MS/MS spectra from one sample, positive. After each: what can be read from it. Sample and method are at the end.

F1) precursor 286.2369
132.1014 100 C6H14NO2+
86.0960 87 C5H12N+
155.1426 10 C10H19O+
240.2320 7 C15H30NO+ (CH2O2 lost)
286.2364 5 precursor
ID: [M+H]+ of C16H31NO3; a weak lead is 2-(decanoylamino)hexanoic acid, CCCCCCCCCC(=O)NC(CCCC)C(=O)O or something close to it. Retention 672 s.
Chance of each structure for C16H31NO3 [M+H]+: Leu-C10:0, CCCCCCCCCC(=O)NC(CC(C)C)C(=O)O 0.30 | 2-(decanoylamino)hexanoic acid, CCCCCCCCCC(=O)NC(CCCC)C(=O)O 0.04 | 2-(decanoylamino)-3-methylpentanoic acid, CCCCCCCCCC(=O)NC(C(=O)O)C(C)CC (in silico) 0.03 | not listed 0.63

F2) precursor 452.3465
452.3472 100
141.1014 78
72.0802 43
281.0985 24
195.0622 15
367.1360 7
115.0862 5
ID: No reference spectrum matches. No formula scored well. Fragments with one fitting formula: 115.0862 C5H11N2O+, 72.0802 C4H10N+. Retention 588 s.

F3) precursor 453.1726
453.1718 100 precursor
281.0982 30
195.0617 21 C8H12NaO4+
367.1363 8
72.0802 5
ID: [M+Na]+ of C20H30O10; best candidate, uncertain: CC1CC(=O)OC(C)CC(=O)OC(C)CC(=O)OC(C)CC(=O)OC(C)CC(=O)O1. Class: Carboxylic acids and derivatives. Retention 590 s.
Chance of each structure for C20H30O10 [M+Na]+: CC1CC(=O)OC(C)CC(=O)OC(C)CC(=O)OC(C)CC(=O)OC(C)CC(=O)O1 0.51 | CCC1OC(=O)C(CC)OC(=O)C(CC)OC(=O)C(CC)OC(=O)C(CC)OC1=O 0.04 | not listed 0.45

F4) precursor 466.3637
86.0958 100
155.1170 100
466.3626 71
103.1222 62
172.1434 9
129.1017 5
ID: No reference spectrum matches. Formula candidates: C26H48N3O4+ (score 0.23, explains 100%). Fragments with one fitting formula: 103.1222 C5H15N2+, 86.0958 C5H12N+. Commonly read as 86.0958 (leucine or isoleucine immonium), though other structures fit. Retention 600 s.

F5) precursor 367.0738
367.0742 100 precursor
321.0691 98 C18H13N2O2S+ (CH2O2 lost)
349.0641 63 C19H13N2O3S+ (H2O lost)
303.0591 47 C18H11N2OS+ (CH2O2 + H2O lost)
293.0740 30 C17H13N2OS+ (C2H2O3 lost)
273.0652 4
ID: Likely formula C19H14N2O4S ([M+H]+, ion C19H15N2O4S+). Retention 537 s.

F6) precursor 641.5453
115.0856 100 C5H11N2O+
641.5442 47 precursor
70.0643 21 C4H8N+
352.2831 12 C21H38NO3+
133.0959 9 C5H13N2O2+
159.0754 5 C6H11N2O3+
97.0747 2
ID: Likely formula C37H72N2O6 ([M+H]+, ion C37H73N2O6+). Retention 1312 s.

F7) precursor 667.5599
115.0856 100 C5H11N2O+
667.5590 48 precursor
70.0644 20 C4H8N+
352.2838 15 C21H38NO3+
133.0964 6 C5H13N2O2+
159.0755 4 C6H11N2O3+
369.3102 4 C21H41N2O3+
333.2885 4 C21H37N2O+
237.2204 3
113.0701 2
ID: Likely formula C39H74N2O6 ([M+H]+, ion C39H75N2O6+). Retention 1328 s.
Chance of each structure for C39H74N2O6 [M+H]+: CCCCCCC=CCCCCCCCC(O)CC(=O)OC(CCCCCCCCCCCCC)CC(=O)NC(CCCN)C(=O)O (in silico) 0.11 | not listed 0.89

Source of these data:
Source: Burkholderia cenocepacia
Instrument: impact II
Study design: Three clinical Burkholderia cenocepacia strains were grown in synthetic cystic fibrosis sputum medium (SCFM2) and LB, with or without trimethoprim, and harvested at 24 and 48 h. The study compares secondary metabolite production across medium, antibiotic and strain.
Sample metadata: extract: ethyl acetate liquid-liquid; strain: C5424; time: 24 h; medium: LB; dose: 30 uM
Dataset: Burkholderia trimethoprim SCFM2vsLB
Tags: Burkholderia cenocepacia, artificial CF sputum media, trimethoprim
